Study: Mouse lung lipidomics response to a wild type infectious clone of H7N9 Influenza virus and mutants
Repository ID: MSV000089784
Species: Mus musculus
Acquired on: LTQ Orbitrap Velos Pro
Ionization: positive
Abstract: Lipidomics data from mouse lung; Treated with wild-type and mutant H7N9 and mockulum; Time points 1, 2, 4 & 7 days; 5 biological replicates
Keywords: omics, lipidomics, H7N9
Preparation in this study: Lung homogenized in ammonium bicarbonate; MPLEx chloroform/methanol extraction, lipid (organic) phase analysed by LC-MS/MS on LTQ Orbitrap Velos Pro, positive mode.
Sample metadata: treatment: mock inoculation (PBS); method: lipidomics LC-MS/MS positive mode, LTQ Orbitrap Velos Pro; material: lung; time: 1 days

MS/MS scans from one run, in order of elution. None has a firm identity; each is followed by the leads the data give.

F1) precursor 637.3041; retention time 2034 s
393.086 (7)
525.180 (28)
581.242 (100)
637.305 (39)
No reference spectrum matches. Ranked ion formulas (unconfirmed): C29H49O15+, score 0.54. If right, neutral C29H48O15, [M+H]+. If C29H49O15+: assigned ions: 581.242 C25H41O15+, 525.180 C21H33O15+, 393.086 C11H21O15+. Losses from the precursor: C4H8 to 581.242.

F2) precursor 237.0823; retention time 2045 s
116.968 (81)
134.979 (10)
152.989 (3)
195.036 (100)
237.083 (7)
Likely calcium adduct ion: CaC8H21O3S+. Estimated probability 0.93.

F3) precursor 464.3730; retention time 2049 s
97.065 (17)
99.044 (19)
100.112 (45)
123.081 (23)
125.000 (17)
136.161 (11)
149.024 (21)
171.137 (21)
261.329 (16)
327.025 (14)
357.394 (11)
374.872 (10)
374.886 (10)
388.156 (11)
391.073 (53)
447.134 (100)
Ion formula probably C28H50NO4+. This scan alone may not settle the call.

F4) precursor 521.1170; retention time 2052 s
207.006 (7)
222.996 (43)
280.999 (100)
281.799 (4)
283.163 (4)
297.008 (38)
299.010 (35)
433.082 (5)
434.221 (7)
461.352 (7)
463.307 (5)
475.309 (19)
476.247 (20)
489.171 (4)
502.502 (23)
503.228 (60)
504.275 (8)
Reads as siloxane background ion. This scan alone may not settle the call. Estimated probability 0.93.

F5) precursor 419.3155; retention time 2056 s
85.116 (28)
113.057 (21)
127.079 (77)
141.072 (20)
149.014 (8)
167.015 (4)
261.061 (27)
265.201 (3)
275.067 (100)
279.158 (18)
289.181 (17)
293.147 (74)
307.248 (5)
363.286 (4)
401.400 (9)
Ion formula probably C26H43O4+. This scan alone may not settle the call. Much of the strong signal is not assigned to this ion.

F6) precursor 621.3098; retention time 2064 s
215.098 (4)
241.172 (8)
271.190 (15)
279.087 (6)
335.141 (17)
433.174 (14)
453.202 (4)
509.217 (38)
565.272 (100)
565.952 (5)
Ion formula C33H51O7P2+; adduct and structure open. This scan alone may not settle the call.

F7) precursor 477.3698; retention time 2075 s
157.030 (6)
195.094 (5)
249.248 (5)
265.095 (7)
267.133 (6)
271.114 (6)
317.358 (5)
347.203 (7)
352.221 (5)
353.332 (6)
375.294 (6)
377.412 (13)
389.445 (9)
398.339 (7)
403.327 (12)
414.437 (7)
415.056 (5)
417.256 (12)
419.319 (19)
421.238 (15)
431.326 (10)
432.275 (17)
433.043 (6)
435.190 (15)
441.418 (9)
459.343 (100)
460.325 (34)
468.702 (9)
Ion formula probably C28H49N2O4+. This scan alone may not settle the call. Much of the strong signal is not assigned to this ion.

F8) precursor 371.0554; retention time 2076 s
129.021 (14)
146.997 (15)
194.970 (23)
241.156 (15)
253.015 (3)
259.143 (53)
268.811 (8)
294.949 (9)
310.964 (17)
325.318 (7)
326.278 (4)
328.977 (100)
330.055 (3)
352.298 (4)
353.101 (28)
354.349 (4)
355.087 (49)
Reads as metal adduct ion. This scan alone may not settle the call. Estimated probability 0.50.

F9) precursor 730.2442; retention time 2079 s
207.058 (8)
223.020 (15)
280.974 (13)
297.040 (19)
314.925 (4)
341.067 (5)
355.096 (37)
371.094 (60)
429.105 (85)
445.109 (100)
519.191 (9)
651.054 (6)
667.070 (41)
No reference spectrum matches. Ranked ion formulas (unconfirmed): C34H40N3O15+, score 0.09.

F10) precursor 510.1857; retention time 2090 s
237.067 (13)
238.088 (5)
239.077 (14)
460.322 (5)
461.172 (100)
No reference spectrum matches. Ranked ion formulas (unconfirmed): C22H34NNaO9P+, score 0.19.

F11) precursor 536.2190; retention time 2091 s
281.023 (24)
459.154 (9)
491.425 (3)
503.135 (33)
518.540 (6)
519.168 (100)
Reads as siloxane background ion. This scan alone may not settle the call. Estimated probability 0.93.

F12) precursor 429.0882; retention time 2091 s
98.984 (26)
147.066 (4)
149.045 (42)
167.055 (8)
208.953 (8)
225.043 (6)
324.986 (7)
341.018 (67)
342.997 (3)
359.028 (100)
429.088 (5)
Reads as siloxane background ion. Estimated probability 0.95.

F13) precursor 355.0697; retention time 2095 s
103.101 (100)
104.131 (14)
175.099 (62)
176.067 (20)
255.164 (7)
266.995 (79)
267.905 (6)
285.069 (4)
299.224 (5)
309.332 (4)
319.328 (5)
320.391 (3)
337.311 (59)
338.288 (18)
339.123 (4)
Reads as siloxane background ion. This scan alone may not settle the call. Estimated probability 0.93.

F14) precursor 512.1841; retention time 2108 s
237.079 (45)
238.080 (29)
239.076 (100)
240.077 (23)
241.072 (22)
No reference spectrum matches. Ranked ion formulas (unconfirmed): C20H31N3NaO11+, score 0.22.

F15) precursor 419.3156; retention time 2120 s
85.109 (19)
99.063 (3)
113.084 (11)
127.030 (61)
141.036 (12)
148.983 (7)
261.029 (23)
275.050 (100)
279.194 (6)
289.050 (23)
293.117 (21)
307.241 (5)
Ion formula probably C26H43O4+. This scan alone may not settle the call. Much of the strong signal is not assigned to this ion.

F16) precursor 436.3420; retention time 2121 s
95.086 (5) (C7H11+)
97.065 (7) (C6H9O+)
98.984 (53)
100.112 (100)
109.101 (7) (C8H13+)
113.934 (4)
123.117 (6) (C9H15+)
149.023 (36) (C8H5O3+)
190.079 (5)
210.948 (7)
297.815 (5)
324.232 (10)
Ion formula probably C26H46NO4+. This spectrum alone may not be enough to confirm it. Estimated probability 0.54.

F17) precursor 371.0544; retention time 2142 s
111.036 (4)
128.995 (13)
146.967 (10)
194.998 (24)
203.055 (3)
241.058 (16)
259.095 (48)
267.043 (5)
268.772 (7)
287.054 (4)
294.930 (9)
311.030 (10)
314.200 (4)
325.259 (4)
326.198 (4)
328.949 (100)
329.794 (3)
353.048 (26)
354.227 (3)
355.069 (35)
Reads as metal adduct ion. This scan alone may not settle the call. Estimated probability 0.72.

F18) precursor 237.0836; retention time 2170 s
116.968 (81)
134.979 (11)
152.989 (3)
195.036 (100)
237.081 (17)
Likely calcium adduct ion: CaC8H21O3S+. Estimated probability 0.93.

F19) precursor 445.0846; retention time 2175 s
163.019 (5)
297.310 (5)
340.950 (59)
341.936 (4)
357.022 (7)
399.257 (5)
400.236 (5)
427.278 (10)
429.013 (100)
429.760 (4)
Reads as siloxane background ion. This scan alone may not settle the call. Estimated probability 0.93.
